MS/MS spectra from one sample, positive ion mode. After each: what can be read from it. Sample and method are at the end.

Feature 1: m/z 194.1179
strong (>30%): 120.0810 [C8H10N+ (loss of C3H6O2)] 103.0546 [C8H7+ (loss of C3H9NO2)]
medium (5-30%): 121.0844 107.0485 [C7H7O+ (loss of C4H9NO)]
weak (<5%): 135.0437 [C8H7O2+ (loss of C3H9N)] 93.0705 [C7H9+ (loss of C4H7NO2)]
Which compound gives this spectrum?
Tentatively Ethyl L-phenylalanate, CCOC(=O)C(N)Cc1ccccc1 (C11H15NO2, [M+H]+). Class: Carboxylic acids and derivatives. Confidence 0.63. Observed at 2.8 min.
Candidates for C11H15NO2 [M+H]+, with the chance of each: Ethyl L-phenylalanate, CCOC(=O)C(N)Cc1ccccc1 (63%) | not listed (37%)

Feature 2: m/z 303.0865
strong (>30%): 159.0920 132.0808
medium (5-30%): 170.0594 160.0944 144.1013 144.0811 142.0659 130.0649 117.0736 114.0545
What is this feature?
No confident match or formula. Observed at 2.9 min.

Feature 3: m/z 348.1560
strong (>30%): 278.1140 [C13H16N3O4+ (loss of C4H6O)]
medium (5-30%): 348.1526 [precursor] 330.1415 [C17H20N3O4+ (loss of H2O)] 279.1178 263.0930 [C14H15O5+ (loss of C3H7N3)] 246.0888 [C12H12N3O3+ (loss of C5H10O2)] 208.0991 [C11H14NO3+ (loss of C6H8N2O2)] 167.0699 [C9H11O3+ (loss of C8H11N3O2)]
weak (<5%): 176.0716 [C10H10NO2+ (loss of C7H12N2O3)]
What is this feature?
Best ion formula, uncertain: C17H22N3O5+. Confidence 0.67. Observed at 2.9 min.

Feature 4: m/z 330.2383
strong (>30%): 171.1495 [C9H19N2O+ (loss of C7H13NO3)] 72.0813 [C4H10N+]
medium (5-30%): 231.1710 [C11H23N2O3+ (loss of C5H9NO)] 199.1429 [C10H19N2O2+ (loss of C6H13NO2)] 173.1296 [C8H17N2O2+ (loss of C8H15NO2)] 172.1516 132.1016 [C6H14NO2+ (loss of C10H18N2O2)] 130.0648 [C9H8N+] 128.1052 86.0971 [C5H12N+]
Identity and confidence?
C16H32N3O4+; most likely C16H31N3O4 as [M+H]+. No structure assigned. Confidence 0.97. Observed at 2.9 min.
Candidates for C16H31N3O4 [M+H]+, with the chance of each: Val-Val-Leu, CC(C)CC(NC(=O)C(NC(=O)C(N)C(C)C)C(C)C)C(=O)O (29%) | Val-Val-Ile, CCC(C)C(NC(=O)C(NC(=O)C(N)C(C)C)C(C)C)C(=O)O (18%) | not listed (53%)

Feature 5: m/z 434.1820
strong (>30%): 303.0864 [C16H15O6+ (loss of C6H13NO2)] 151.0394 [C8H7O3+]
medium (5-30%): 304.0902 193.0493 [C10H9O4+] 181.0502 [C9H9O4+] 165.0549 [C9H9O3+] 152.0422 147.0442 [C9H7O2+] 139.0393 [C7H7O3+] 123.0439 [C7H7O2+]
What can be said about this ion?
Best ion formula, uncertain: C22H28NO8+. Confidence 0.66. Observed at 2.9 min.

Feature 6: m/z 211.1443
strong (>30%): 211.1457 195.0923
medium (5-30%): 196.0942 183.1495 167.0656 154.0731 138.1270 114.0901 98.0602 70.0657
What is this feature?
Ion formula C11H19N2O2+; adduct and structure open. Observed at 3.0 min.

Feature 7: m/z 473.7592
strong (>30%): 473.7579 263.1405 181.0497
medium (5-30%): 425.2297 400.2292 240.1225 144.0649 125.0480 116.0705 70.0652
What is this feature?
By mass alone: 116.0705 C5H10NO2+, 70.0652 C4H8N+. Often a marker: 70.0652 (proline immonium); isomers are possible. Observed at 3.1 min.

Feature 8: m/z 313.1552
strong (>30%): 149.0603 [C9H9O2+ (loss of C9H12N2O)] 120.0808 [C8H10N+ (loss of C10H11NO3)]
medium (5-30%): 311.1832 311.1377 294.1861 166.0883 [C9H12NO2+ (loss of C9H9NO)] 121.0824 114.0683 105.0326 [C7H5O+]
weak (<5%): 107.0496 [C7H7O+]
Best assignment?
[M+H]+ of C18H20N2O3; a weak lead is Phe-Phe, NC(Cc1ccccc1)C(=O)NC(Cc1ccccc1)C(=O)O or something close to it. Class: Carboxylic acids and derivatives. Confidence 0.64. Observed at 3.2 min.
Candidates for C18H20N2O3 [M+H]+, with the chance of each: Phe-Phe, NC(Cc1ccccc1)C(=O)NC(Cc1ccccc1)C(=O)O (64%) | NC(Cc1ccccc1)C(=O)NCCOC(=O)c1ccccc1 (in silico) (4%) | not listed (32%)

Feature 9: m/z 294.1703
strong (>30%): 248.1648 [C13H23NNaO2+ (loss of CH2O2)] 136.0746 135.0683 123.0444 [C7H7O2+ (loss of C7H18NNaO2)]
medium (5-30%): 249.1695 230.1554 147.0449 [C9H7O2+ (loss of C5H18NNaO2)] 146.0596 134.0613 [C8H8NO+ (loss of C6H17NaO3)] 119.0507 [C8H7O+ (loss of C6H18NNaO3)]
Which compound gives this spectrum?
Best ion formula, uncertain: C14H25NNaO4+. This ion alone may not settle the call. Confidence 0.60. Observed at 3.3 min.

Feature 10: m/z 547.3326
strong (>30%): 177.1116 [C8H17O4+ from *CCOCCOCCOCCO] 133.0866 [C6H13O3+ from *CCOCCOCCO] 89.0605 [C4H9O2+ from *CCOCCO]
medium (5-30%): 545.2010 337.1115 304.1170 275.1288 [C16H19O4+] 221.1434 151.0397 [C8H7O3+] 87.0433 [C4H7O2+]
Which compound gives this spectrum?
[M+H]+ of C24H50O13, probably dodecaethylene glycol, OCCOCCOCCOCCOCCOCCOCCOCCOCCOCCOCCOCCO. Class: Organooxygen compounds. Confidence 0.75. Observed at 3.3 min.
Candidates for C24H50O13 [M+H]+, with the chance of each: dodecaethylene glycol, OCCOCCOCCOCCOCCOCCOCCOCCOCCOCCOCCOCCO (75%) | not listed (25%)

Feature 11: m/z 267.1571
strong (>30%): 267.1569 [precursor]
medium (5-30%): 265.1416 250.1557 249.1450 [C13H22NaO3+ (loss of H2O)] 222.1625 160.9908 139.0737 138.0671 114.0668 105.0333 [C7H5O+ (loss of C6H19NaO3)]
Best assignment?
[M+Na]+ of C13H24O4; a weak lead is Brassylic acid, O=C(O)CCCCCCCCCCCC(=O)O or something close to it. A better scan would help confirm this. Confidence 0.51. Observed at 3.4 min.
Candidates for C13H24O4 [M+Na]+, with the chance of each: Brassylic acid, O=C(O)CCCCCCCCCCCC(=O)O (36%) | 7-Megastigmene-3,5,6,9-tetraol, CC(O)C=CC1(O)C(C)(C)CC(O)CC1(C)O (3%) | not listed (61%)

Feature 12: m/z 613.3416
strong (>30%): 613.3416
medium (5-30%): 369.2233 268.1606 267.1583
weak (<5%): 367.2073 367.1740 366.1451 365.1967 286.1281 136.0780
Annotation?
Ion formula C26H54NaO14+; adduct and structure open. This ion alone may not settle the call. Observed at 3.4 min.

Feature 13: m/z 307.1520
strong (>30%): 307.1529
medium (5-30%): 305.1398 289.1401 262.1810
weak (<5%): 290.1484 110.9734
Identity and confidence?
Best ion formula, uncertain: C15H24NaO5+. Observed at 3.5 min.

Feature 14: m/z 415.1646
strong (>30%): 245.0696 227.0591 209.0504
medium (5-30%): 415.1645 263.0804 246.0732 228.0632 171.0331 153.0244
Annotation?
Reads as calcium adduct ion (CaC18H31O8+). A better scan would help confirm this. Confidence 0.67. Observed at 3.6 min.

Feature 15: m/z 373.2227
strong (>30%): 211.1696 [C13H23O2+ (loss of C6H10O5)] 193.1585 [C13H21O+ (loss of C6H12O6)] 175.1493 [C13H19+ (loss of C6H14O7)] 151.1493 [C11H19+] 137.0969 [C9H13O+] 135.1169 [C10H15+] 109.1014 [C8H13+]
medium (5-30%): 123.0813 [C8H11O+] 107.0863 [C8H11+] 95.0852 [C7H11+]
Which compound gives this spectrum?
C19H33O7+; most likely C19H32O7 as [M+H]+. No structure assigned. Class: Fatty Acyls. Confidence 0.96. Observed at 3.6 min.
Candidates for C19H32O7 [M+H]+, with the chance of each: CC1=CC(=O)CC(C)(C)C1CCC(C)OC1OC(CO)C(O)C(O)C1O (12%) | not listed (88%)

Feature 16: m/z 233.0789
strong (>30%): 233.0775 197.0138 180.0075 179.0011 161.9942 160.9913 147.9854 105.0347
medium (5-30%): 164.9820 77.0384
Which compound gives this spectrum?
Ion formula C11H14NaO4+; adduct and structure open. Some main peaks are unassigned, so the spectrum may be mixed. Observed at 3.7 min.

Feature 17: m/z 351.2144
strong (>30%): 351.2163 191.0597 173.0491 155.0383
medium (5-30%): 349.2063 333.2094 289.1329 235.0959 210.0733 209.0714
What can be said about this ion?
Best ion formula, uncertain: C18H32NaO5+. A better scan would help confirm this. Some main peaks are unassigned, so the spectrum may be mixed. Observed at 3.9 min.

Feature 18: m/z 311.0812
strong (>30%): 156.0770 [C6H10N3O2+ from *Nc1cc(OC)nc(OC)n1] 156.0115 [C6H6NO2S+ from *S(=O)(=O)c1ccc(N)cc1] 108.0446 [C6H6NO+]
medium (5-30%): 311.0809 [precursor] 245.1033 [C12H13N4O2+ (loss of H2O2S)] 218.0233 [C6H8N3O4S+ from *S(=O)(=O)Nc1cc(OC)nc(OC)n1] 173.0582 157.0799 154.0613 [C6H8N3O2+ from *Nc1cc(OC)nc(OC)n1] 92.0496 [C6H6N+ from *c1ccc(N)cc1]
What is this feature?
[M+H]+ of C12H14N4O4S, probably Sulfadimethoxine, COc1cc(NS(=O)(=O)c2ccc(N)cc2)nc(OC)n1. Class: Benzene and substituted derivatives. Confidence 0.79. Observed at 3.9 min.
Candidates for C12H14N4O4S [M+H]+, with the chance of each: Sulfadimethoxine, COc1cc(NS(=O)(=O)c2ccc(N)cc2)nc(OC)n1 (79%) | sulphamoprine, COc1cc(OC)nc(NS(=O)(=O)c2ccc(N)cc2)n1 (9%) | Sulfadoxine, COc1ncnc(NS(=O)(=O)c2ccc(N)cc2)c1OC (5%) | not listed (7%)

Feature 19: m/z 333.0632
strong (>30%): 333.0624 [precursor]
medium (5-30%): 197.0119 191.0563 179.0015 177.0519 [C8H10NaO3+ (loss of C4H4N4OS)] 173.0476 160.9928 155.0381 135.0023 105.0338 [C7H5O+]
Which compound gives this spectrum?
[M+Na]+ of C12H14N4O4S, probably Sulfadimethoxine, COc1cc(NS(=O)(=O)c2ccc(N)cc2)nc(OC)n1. Class: Benzene and substituted derivatives. This ion alone may not settle the call. Confidence 0.74. Observed at 3.9 min.

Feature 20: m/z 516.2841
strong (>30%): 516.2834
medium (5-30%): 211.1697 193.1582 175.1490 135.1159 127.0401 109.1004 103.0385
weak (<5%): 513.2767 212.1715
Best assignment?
By mass alone: 103.0385 C4H7O3+. Observed at 3.9 min.

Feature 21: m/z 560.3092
strong (>30%): 560.3099 [precursor]
weak (<5%): 557.8040 557.2994 352.1955 [C15H30NO8+] 349.2010 [C20H29O5+] 349.1595 337.1045 233.0689 177.1122 [C8H17O4+] 133.0846 [C6H13O3+]
What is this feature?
Best ion formula, uncertain: C27H46NO11+. Class: Steroids and steroid derivatives. A better scan would help confirm this. Confidence 0.86. Observed at 4.0 min.

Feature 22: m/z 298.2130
strong (>30%): 252.1707 [C13H22N3O2+ (loss of C2H6O)] 234.1599 [C13H20N3O+ (loss of C2H8O2)] 230.1291 206.1650 [C12H20N3+ (loss of C3H8O3)]
medium (5-30%): 224.1743 [C12H22N3O+ (loss of C3H6O2)] 207.1677 168.0778 [C7H10N3O2+ (loss of C8H18O)] 150.0651 [C7H8N3O+ (loss of C8H20O2)] 139.1105 114.0672 [C4H8N3O+ (loss of C11H20O2)]
Best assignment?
C15H28N3O3+; most likely C15H27N3O3 as [M+H]+. No structure assigned. Confidence 0.75. Observed at 4.1 min.

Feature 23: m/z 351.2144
strong (>30%): 351.2142 [precursor]
medium (5-30%): 349.1981 333.2046 [C18H30NaO4+ (loss of H2O)] 182.1302
weak (<5%): 349.1678 334.2076 183.1302 139.0735 [C6H12NaO2+] 135.0819 [C9H11O+] 126.0658
What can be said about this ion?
C18H32NaO5+; most likely C18H32O5 as [M+Na]+. No structure assigned. A better scan would help confirm this. Confidence 0.78. Observed at 4.3 min.

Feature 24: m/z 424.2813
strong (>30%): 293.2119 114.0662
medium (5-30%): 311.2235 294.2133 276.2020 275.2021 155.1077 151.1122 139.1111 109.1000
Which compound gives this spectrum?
Candidate ion formulas, none certain: C20H43NO6P+, score 0.27. Observed at 4.3 min.

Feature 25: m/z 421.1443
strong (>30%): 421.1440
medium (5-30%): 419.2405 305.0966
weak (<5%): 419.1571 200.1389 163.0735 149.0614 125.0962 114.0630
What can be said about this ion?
Best ion formula, uncertain: C19H26NaO9+. This ion alone may not settle the call. Observed at 4.5 min.

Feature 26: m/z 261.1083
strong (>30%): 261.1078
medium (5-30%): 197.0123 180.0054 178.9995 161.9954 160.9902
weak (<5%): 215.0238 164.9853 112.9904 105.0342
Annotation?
Reads as calcium adduct ion (CaC10H23NO2S+). Confidence 0.59. Observed at 4.6 min.

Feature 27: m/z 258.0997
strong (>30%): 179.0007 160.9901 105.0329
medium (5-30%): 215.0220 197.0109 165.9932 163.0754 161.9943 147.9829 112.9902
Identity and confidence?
Reads as metal adduct ion. Confidence 0.55. Observed at 4.6 min.

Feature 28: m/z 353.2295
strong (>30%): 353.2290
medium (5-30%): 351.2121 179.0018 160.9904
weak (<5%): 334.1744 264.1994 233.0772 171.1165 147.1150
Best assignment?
Best ion formula, uncertain: C18H34NaO5+. A better scan would help confirm this. Observed at 4.7 min.

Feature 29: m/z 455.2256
strong (>30%): 455.2261 [precursor] 267.1198 [C12H20NaO5+ (loss of C9H16O4)]
medium (5-30%): 453.2693 255.0850 245.1400 [C12H21O5+] 211.0927 [C9H16NaO4+] 171.1007 149.0988
weak (<5%): 268.1238
What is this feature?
Best ion formula, uncertain: C21H36NaO9+. Observed at 4.8 min.

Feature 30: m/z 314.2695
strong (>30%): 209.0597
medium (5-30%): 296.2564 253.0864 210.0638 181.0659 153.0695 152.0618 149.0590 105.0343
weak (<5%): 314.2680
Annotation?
Ion formula C18H36NO3+; adduct and structure open. A better scan would help confirm this. Some main peaks are unassigned, so the spectrum may be mixed. Observed at 4.9 min.

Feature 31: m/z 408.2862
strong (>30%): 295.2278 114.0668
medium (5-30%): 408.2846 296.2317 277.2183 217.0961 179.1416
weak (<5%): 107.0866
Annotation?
Candidate ion formulas, none certain: C22H38N3O4+, score 0.31. Observed at 5.0 min.

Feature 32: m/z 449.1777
strong (>30%): 449.1789 [precursor]
medium (5-30%): 334.0981 333.0946 [C15H18NaO7+ (loss of C6H12O2)]
weak (<5%): 447.2694 259.1548 257.1002 233.0794 201.1357 195.1026 [C11H15O3+]
What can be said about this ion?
Best ion formula, uncertain: C21H30NaO9+. A better scan would help confirm this. Confidence 0.71. Observed at 5.1 min.

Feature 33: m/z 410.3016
strong (>30%): 114.0667 [C4H8N3O+]
medium (5-30%): 410.3019 [precursor] 295.2272 [C18H31O3+ (loss of C4H9N3O)] 277.2171 [C18H29O2+ (loss of C4H11N3O2)] 115.0690
Best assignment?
Best ion formula, uncertain: C22H40N3O4+. This ion alone may not settle the call. Confidence 0.87. Observed at 5.1 min.

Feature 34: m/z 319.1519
strong (>30%): 319.1517 [precursor]
medium (5-30%): 197.1149 [C9H18NaO3+ (loss of C7H6O2)] 182.1304
What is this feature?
Best ion formula, uncertain: C16H24NaO5+. Confidence 0.73. Observed at 5.1 min.

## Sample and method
Source: Homo sapiens
Mass spectrometer: maXis
Clinical group: pregnant
Material: vaginal swab
Method: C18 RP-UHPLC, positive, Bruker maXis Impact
Treatment: after probiotic supplement
Project: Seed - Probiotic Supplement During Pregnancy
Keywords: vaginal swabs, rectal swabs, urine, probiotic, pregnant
